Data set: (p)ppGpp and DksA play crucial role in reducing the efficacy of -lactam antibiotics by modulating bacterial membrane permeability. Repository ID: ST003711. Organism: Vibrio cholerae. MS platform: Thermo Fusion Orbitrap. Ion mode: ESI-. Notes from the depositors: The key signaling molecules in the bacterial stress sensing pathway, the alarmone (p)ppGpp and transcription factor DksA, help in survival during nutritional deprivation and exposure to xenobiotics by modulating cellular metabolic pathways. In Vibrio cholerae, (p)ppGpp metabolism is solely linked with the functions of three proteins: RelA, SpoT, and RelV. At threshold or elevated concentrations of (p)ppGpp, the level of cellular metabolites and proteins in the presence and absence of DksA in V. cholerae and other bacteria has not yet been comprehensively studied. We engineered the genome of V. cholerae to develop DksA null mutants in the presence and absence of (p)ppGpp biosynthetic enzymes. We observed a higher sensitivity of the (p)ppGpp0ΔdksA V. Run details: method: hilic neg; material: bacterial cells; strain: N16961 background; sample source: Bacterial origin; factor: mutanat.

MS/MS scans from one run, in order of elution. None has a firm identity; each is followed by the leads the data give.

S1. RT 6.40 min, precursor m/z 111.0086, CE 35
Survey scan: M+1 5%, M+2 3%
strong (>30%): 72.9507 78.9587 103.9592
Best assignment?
Best ion formula, uncertain: C5H3O3-. This scan alone may not settle the call. Some main peaks are unassigned, so the spectrum may be mixed.

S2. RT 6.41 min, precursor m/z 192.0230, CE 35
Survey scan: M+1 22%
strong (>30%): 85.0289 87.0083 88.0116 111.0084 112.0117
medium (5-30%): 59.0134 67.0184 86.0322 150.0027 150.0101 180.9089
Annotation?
Composition C6H7O7-; not identified further. The selected precursor is its M+1 isotope peak.

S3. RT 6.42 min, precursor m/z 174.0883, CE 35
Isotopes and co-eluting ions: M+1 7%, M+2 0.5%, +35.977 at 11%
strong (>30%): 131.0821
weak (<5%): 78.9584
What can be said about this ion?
[M-H]- of C6H13N3O3, probably Citrulline, NC(=O)NCCCC(N)C(=O)O. Estimated probability 0.75.
Chance of each structure for C6H13N3O3 [M-H]-: Citrulline, NC(=O)NCCCC(N)C(=O)O, p=75%; other, p=25%
Peaks: 131.0821 C5H11N2O2-

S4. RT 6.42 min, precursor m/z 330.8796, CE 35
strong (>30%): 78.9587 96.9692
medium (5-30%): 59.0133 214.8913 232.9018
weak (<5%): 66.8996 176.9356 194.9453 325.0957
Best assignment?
Reads as inorganic or metal-containing ion. Estimated probability 0.80.

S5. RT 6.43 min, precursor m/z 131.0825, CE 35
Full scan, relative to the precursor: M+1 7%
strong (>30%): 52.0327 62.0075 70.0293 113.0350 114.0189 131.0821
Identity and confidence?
Best ion formula, uncertain: C5H11N2O2-. This scan alone may not settle the call. Some main peaks are unassigned, so the spectrum may be mixed.

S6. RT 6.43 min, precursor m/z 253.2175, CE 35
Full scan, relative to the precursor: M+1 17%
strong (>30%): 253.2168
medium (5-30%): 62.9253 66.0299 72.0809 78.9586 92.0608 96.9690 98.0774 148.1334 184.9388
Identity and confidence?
Best ion formula, uncertain: C16H29O2-.

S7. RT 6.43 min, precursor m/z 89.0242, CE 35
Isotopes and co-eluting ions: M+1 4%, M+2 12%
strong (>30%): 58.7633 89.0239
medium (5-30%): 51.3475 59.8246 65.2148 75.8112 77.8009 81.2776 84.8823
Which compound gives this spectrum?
Best ion formula, uncertain: C3H5O3-. Possibly formed in the source. Some main peaks are unassigned, so the spectrum may be mixed.

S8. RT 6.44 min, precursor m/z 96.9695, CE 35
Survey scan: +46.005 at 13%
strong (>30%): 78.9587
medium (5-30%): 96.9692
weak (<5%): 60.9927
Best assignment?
Composition H2O4P-; not identified further. Possibly formed in the source. Estimated probability 0.96.
Peaks: 78.9587 O3P-; 96.9692 H2O4P- precursor

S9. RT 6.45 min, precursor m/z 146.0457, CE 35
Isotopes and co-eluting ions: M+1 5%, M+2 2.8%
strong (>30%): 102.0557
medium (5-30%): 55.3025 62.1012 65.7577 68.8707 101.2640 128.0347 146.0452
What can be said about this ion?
C5H9NO4, seen as [M-H]-; assigned to glutamic acid, NC(CCC(=O)O)C(=O)O. Class: Carboxylic acids and derivatives. Estimated probability 0.96.
Chance of each structure for C5H9NO4 [M-H]-: glutamic acid, NC(CCC(=O)O)C(=O)O, p=96%; other, p=4%
Peaks: 102.0557 C4H8NO2-; 128.0347 C5H6NO3-; 146.0452 C5H8NO4- precursor

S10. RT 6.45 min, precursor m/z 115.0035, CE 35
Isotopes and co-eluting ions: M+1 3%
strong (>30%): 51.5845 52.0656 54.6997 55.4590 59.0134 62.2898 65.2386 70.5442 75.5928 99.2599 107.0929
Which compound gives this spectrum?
Composition C4H3O4-; not identified further. This scan alone may not settle the call. Some main peaks are unassigned, so the spectrum may be mixed.

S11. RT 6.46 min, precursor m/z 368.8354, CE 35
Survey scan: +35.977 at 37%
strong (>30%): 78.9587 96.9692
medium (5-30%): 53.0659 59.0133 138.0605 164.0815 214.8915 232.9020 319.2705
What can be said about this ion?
Reads as inorganic or metal-containing ion. Estimated probability 0.80.

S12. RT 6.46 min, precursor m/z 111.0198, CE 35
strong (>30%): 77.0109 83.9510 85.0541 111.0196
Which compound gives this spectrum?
Best ion formula, uncertain: C4H3N2O2-. This scan alone may not settle the call. Some main peaks are unassigned, so the spectrum may be mixed. The spectrum may be mixed.

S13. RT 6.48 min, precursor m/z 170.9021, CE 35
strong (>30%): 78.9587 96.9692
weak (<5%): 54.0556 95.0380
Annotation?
Reads as inorganic or metal-containing ion. Estimated probability 0.65. The spectrum may be mixed.

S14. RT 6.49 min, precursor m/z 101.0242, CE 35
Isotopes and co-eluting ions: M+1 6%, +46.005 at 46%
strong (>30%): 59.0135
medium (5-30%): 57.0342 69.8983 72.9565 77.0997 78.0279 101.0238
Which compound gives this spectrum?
Best ion formula, uncertain: C4H5O3-. Estimated probability 0.66.
Peaks: 57.0342 C3H5O-; 59.0135 C2H3O2-; 101.0238 C4H5O3- precursor

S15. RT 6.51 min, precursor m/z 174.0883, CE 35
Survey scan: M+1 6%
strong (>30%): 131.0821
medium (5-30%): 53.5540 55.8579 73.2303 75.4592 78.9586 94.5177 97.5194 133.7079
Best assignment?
[M-H]- of C6H13N3O3, probably Citrulline, NC(=O)NCCCC(N)C(=O)O. Class: Carboxylic acids and derivatives. Estimated probability 0.75.
Chance of each structure for C6H13N3O3 [M-H]-: Citrulline, NC(=O)NCCCC(N)C(=O)O, p=75%; other, p=25%
Peaks: 131.0821 C5H11N2O2-

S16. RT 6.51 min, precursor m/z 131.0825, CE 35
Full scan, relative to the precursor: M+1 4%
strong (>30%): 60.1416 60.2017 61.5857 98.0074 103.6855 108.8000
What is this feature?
Composition C5H11N2O2-; not identified further. Possibly formed in the source. Some main peaks are unassigned, so the spectrum may be mixed.
